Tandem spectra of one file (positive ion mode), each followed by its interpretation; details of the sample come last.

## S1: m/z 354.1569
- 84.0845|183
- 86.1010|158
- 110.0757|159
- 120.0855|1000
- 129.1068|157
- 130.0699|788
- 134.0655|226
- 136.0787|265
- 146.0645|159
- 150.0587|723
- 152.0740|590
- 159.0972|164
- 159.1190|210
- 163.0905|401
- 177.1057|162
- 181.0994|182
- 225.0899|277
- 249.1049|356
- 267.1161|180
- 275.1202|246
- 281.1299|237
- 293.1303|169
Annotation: Unknown. It comes off at 3.2 min.

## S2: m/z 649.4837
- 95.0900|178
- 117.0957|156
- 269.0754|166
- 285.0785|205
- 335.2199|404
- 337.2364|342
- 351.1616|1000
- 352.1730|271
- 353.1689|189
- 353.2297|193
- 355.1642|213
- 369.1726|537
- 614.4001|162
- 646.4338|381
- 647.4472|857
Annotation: Tentative composition C40H66NaO5+. This ion alone may not settle the call. It comes off at 7.2 min.

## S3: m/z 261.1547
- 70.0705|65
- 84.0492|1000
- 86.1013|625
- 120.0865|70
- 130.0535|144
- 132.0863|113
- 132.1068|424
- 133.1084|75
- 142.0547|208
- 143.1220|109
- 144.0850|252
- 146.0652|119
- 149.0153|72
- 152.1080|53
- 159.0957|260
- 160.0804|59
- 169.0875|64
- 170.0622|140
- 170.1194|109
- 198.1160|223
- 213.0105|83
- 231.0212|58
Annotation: Tentative composition C10H21N4O4+. This spectrum alone may not be enough to confirm it. Much of the strong signal is not assigned to this ion. It comes off at 2.2 min.

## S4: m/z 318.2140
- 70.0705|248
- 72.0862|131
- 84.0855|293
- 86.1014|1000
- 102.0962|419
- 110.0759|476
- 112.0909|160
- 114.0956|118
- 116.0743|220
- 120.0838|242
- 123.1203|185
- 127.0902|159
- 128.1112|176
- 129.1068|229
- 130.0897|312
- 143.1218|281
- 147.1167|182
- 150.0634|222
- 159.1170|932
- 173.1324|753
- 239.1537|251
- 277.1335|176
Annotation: No annotation. It comes off at 3.0 min.

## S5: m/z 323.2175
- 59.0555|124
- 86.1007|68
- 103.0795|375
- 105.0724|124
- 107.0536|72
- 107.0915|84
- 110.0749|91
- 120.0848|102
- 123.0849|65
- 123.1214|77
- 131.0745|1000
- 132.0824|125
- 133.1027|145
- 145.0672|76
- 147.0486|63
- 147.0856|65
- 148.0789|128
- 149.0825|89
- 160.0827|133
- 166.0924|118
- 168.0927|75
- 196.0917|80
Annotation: Unknown. It comes off at 4.1 min.

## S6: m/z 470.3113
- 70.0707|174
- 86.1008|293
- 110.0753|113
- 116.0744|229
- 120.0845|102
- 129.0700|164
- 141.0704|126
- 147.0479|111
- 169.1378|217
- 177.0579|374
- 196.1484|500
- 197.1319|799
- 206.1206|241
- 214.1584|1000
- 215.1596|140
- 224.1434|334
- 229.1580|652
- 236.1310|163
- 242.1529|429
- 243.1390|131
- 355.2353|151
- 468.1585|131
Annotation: Formula candidates: C25H44NO7+ (score 0.17, explains 72%). It comes off at 3.6 min.

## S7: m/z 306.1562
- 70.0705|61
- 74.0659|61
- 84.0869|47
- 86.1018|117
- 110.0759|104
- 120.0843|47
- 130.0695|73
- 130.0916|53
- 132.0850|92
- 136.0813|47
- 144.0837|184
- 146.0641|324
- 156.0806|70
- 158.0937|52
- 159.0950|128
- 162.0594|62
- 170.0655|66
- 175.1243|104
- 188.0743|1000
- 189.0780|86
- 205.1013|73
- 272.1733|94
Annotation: Formula candidates: C14H28NO2S2+ (score 0.14, explains 54%). It comes off at 2.8 min.

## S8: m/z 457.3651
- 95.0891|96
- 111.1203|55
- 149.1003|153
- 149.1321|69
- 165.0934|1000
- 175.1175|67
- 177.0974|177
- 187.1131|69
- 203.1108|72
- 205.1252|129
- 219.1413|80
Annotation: Tentative composition C30H49O3+. This scan alone may not settle the call. It comes off at 8.1 min.
Peak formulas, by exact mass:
  149.1321 C11H17+
  165.0934 C10H13O2+
  187.1131 C13H15O+
  205.1252 C13H17O2+
  219.1413 C14H19O2+

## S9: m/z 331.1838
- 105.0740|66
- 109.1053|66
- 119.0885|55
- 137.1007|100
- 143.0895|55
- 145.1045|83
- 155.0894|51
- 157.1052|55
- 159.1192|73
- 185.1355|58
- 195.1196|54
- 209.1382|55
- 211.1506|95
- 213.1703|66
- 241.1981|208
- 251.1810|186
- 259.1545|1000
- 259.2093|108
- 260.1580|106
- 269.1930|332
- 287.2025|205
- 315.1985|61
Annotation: Formula candidates: C19H27N2OS+ (score 0.09, explains 77%). It comes off at 3.8 min.

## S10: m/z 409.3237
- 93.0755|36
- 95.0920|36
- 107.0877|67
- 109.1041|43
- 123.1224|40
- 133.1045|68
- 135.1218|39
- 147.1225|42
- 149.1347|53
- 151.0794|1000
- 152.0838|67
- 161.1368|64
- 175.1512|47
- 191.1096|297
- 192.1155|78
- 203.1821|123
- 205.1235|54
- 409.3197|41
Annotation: Unknown. It comes off at 8.0 min.

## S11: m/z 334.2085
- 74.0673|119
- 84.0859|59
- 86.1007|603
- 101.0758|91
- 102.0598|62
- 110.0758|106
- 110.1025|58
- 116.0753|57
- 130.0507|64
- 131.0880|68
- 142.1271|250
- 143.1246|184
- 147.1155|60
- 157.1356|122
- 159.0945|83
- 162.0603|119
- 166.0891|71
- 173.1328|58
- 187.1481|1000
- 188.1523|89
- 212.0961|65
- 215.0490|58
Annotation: No annotation. It comes off at 1.0 min.

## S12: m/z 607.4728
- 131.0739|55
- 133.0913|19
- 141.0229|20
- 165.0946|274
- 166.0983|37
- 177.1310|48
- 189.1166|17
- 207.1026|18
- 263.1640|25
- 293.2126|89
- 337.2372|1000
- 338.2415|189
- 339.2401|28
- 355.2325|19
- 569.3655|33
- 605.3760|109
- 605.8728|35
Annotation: A weak lead: FA 18:3 methyl ester, C19H32O2, [2M+Na]+. This ion alone may not settle the call. It comes off at 7.5 min.

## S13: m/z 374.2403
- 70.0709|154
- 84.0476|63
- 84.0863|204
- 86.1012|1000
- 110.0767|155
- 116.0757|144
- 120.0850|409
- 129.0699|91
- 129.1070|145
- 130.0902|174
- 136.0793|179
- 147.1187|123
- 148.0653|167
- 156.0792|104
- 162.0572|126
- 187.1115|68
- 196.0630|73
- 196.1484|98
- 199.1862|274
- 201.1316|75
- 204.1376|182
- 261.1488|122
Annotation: Unknown. It comes off at 2.8 min.

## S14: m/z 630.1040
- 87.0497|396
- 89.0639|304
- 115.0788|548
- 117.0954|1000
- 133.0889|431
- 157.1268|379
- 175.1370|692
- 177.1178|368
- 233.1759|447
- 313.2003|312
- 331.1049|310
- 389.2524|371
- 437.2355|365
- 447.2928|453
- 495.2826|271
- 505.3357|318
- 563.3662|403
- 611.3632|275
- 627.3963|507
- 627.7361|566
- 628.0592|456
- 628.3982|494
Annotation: Reads as siloxane background ion. This scan alone may not settle the call. It comes off at 9.0 min.

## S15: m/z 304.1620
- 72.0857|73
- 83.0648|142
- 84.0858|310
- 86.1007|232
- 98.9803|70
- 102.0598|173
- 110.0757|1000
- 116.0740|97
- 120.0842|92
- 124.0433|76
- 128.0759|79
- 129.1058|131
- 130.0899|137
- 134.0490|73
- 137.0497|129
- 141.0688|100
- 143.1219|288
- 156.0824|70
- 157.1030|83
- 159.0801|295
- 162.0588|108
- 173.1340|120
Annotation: Unknown. It comes off at 0.6 min.

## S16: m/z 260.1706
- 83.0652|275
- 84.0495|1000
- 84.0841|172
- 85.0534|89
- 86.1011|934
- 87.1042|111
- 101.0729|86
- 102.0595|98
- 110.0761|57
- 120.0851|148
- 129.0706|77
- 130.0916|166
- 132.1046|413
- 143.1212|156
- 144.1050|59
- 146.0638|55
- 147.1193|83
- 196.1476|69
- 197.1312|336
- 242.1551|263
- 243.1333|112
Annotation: No confident match or formula. It comes off at 1.2 min.

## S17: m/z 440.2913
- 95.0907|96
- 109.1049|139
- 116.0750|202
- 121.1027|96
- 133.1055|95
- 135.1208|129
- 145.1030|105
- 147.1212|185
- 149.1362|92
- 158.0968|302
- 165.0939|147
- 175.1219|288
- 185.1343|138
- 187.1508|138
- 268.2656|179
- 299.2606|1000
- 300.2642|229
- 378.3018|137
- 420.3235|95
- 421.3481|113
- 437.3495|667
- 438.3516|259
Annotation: No annotation. It comes off at 6.2 min.

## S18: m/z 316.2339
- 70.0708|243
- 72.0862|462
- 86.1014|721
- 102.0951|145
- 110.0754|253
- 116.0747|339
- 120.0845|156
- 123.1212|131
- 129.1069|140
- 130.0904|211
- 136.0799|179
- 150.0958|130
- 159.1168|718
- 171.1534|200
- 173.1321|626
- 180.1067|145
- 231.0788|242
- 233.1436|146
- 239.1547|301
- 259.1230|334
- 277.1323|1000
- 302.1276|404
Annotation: No confident match or formula. It comes off at 2.9 min.

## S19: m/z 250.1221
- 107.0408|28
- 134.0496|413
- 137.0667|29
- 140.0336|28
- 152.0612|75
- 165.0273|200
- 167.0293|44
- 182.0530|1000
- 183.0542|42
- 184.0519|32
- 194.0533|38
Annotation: Formula candidates: C9H20N3O3S+ (score 0.11, explains 57%). It comes off at 4.7 min.

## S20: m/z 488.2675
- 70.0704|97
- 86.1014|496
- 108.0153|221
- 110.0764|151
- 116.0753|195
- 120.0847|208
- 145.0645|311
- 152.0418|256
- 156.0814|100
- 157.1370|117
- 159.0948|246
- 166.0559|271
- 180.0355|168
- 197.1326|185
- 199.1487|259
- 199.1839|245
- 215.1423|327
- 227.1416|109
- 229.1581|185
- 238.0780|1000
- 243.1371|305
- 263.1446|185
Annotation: Not annotated. It comes off at 3.9 min.

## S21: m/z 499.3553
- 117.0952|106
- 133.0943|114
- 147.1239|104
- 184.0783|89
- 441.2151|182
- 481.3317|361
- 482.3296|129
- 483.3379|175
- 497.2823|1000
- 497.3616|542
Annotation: Neutral losses: NH3 to 482.3296. It comes off at 8.1 min.

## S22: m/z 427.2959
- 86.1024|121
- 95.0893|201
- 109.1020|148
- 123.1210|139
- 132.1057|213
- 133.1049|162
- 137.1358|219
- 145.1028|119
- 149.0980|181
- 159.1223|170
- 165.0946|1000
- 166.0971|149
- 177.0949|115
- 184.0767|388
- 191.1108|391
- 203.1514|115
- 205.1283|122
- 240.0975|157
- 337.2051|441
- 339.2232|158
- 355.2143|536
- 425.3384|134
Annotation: Unassigned. It comes off at 6.8 min.

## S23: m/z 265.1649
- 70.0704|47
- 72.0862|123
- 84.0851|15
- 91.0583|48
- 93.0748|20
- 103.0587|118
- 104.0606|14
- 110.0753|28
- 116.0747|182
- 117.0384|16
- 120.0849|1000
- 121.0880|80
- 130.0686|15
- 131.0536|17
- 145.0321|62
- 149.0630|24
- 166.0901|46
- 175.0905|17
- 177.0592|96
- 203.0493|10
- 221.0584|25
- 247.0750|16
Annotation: Tentative composition C13H21N4O2+. This spectrum alone may not be enough to confirm it. Much of the strong signal is not assigned to this ion. It comes off at 2.9 min.

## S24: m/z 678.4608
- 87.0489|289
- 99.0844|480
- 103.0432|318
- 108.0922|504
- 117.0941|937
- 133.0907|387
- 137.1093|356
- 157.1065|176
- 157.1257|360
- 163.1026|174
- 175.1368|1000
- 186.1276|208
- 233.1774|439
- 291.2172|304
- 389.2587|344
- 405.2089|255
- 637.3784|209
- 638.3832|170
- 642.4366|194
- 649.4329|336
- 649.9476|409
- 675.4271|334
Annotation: Neutral losses: 2 H2O to 642.4366. It comes off at 8.0 min.

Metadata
Organism: Mus musculus
MS platform: impact
Preparation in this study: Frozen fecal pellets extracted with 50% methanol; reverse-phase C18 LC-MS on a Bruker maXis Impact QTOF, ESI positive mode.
Time: day 0 post-infection
Treatment: Trypanosoma cruzi infection (CL+Luc)
Extract: 50% methanol
Latitude and longitude as deposited: 32.84 N, 117.26 W
Health: Chagas disease (infected)
Material: feces
Method: LC-MS C18 positive ESI, maXis Impact
Infection phase: pre
Tags: Chagas, fecal, Trypanosoma cruzi
MassIVE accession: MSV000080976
